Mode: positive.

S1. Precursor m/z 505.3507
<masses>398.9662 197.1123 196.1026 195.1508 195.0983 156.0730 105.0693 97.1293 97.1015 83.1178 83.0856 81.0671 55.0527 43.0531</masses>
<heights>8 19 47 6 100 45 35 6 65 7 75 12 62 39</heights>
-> By mass alone: 105.0693 C8H9+, 97.1015 C7H13+, 83.0856 C6H11+, 43.0531 C3H7+. RT = 5.7 min

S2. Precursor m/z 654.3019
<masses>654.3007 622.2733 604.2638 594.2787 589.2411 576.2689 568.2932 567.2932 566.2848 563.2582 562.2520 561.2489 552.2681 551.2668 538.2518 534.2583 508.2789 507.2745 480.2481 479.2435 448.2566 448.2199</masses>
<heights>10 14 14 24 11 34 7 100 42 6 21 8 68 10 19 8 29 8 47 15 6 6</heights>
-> Precursor loses CH4O to 622.2733, C2H4O2 to 594.2787. Formula candidates: C34H44N3O10+, score 0.14. RT = 5.7 min

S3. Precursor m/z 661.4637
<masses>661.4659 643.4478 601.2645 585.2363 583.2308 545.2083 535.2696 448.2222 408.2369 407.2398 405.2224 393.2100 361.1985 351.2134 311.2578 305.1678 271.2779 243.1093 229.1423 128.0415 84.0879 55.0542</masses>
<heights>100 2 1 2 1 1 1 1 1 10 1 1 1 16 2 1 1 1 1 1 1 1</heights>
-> Precursor loses H2O to 643.4478. By mass alone: 55.0542 C4H7+. RT = 5.2 min

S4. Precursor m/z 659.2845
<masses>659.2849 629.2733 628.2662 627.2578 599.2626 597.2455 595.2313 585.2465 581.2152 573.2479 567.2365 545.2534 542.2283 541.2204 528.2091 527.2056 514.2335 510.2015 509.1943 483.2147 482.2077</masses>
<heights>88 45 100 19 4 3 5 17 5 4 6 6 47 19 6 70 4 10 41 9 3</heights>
<assignment>"C37H40N4NaO6+ (precursor)" "C36H38N4NaO5+ loss of CH2O" "C36H37N4NaO5+•" "C36H36N4NaO5+ loss of CH4O" "" "" "" "" "" "" "" "" "" "" "" "" "" "" "" "" ""</assignment>
-> Likely formula C37H40N4O6 ([M+Na]+, ion C37H40N4NaO6+). Likely class: Tetrapyrroles and derivatives. RT = 5.9 min.
Ranked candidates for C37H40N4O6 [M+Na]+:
- C=CC1=C(C)C2=CC3=NC(=C(CC(=O)OC)C4=NC(=CC5=NC(=CC1=N2)C(C)=C5CC)C(C)=C4C(=O)OC)C(CCC(=O)OC)C3C 0.19
- C=Cc1c2[nH]c(c1C)C=C1NC(=C3c4[nH]c(c(C)c4C(=O)C3C(=O)OC)C=c3[nH]c(c(C=O)c3CC)=C2)C(CCC(=O)OCC)C1C 0.19
- something else 0.62

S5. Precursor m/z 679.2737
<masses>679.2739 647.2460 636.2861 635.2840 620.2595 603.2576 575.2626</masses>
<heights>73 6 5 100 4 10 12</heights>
<assignment>"C36H40N4NaO8+ (precursor)" "C35H36N4NaO7+ loss of CH4O" "" "C35H40N4NaO6+ loss of CO2" "" "" ""</assignment>
-> Best ion formula, uncertain: C36H40N4NaO8+. RT = 5.4 min.
Ranked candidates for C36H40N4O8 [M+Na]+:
- Cc1c2[nH]c(c1CCC(=O)O)C=c1[nH]c(c(CCC(=O)O)c1C)=Cc1[nH]c(c(CCC(=O)O)c1C)C=c1[nH]c(c(CCC(=O)O)c1C)=C2 0.08
- CCc1c(C)c2cc3[nH]c(cc4nc(c(CC(=O)OC)c5nc(cc1[nH]2)C(C)=C5C(=O)OC)C(CCC(=O)OC)C4C)c(C)c3C(=O)O 0.04
- something else 0.88

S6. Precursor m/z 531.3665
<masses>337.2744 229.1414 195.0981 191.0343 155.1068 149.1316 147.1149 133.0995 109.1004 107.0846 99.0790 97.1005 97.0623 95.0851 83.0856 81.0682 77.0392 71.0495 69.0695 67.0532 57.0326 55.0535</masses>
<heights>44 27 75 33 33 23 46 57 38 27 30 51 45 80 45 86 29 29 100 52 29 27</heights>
<assignment>"C21H37O3+ loss of C9H15NaO3" "" "C9H16NaO3+" "C10H7O4+" "C9H15O2+" "C11H17+" "" "C10H13+" "C8H13+" "C8H11+" "C6H11O+" "C7H13+" "C4H10NaO+" "C7H11+" "C6H11+" "" "C6H5+" "C4H7O+" "C5H9+" "C5H7+" "C3H5O+" "C4H7+"</assignment>
-> Best ion formula, uncertain: C30H52NaO6+. RT = 5.6 min

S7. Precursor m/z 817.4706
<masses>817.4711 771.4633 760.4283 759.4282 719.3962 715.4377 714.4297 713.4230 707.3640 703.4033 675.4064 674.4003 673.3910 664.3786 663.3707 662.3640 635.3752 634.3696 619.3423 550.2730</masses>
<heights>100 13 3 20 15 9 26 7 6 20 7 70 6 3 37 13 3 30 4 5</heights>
<assignment>"C43H70NaO13+ (precursor)" "C42H68NaO11+ loss of CH2O2" "" "" "" "" "" "" "" "" "" "" "" "" "" "" "" "" "" ""</assignment>
-> Best ion formula, uncertain: C43H70NaO13+. This scan alone may not settle the call. RT = 5.3 min

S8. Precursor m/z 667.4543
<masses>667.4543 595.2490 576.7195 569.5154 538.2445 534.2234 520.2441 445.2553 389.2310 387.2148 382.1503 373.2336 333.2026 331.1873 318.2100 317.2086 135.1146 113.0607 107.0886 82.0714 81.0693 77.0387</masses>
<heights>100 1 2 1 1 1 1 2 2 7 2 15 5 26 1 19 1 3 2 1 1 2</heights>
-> By mass alone: 81.0693 C6H9+, 77.0387 C6H5+. Formula candidates: C39H64NaO7+, score 0.18. RT = 5.9 min

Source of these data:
Source: Thapsia garganica
Preparation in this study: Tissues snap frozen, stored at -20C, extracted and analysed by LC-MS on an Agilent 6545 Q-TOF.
Data set: Thapsia Chemical Defense
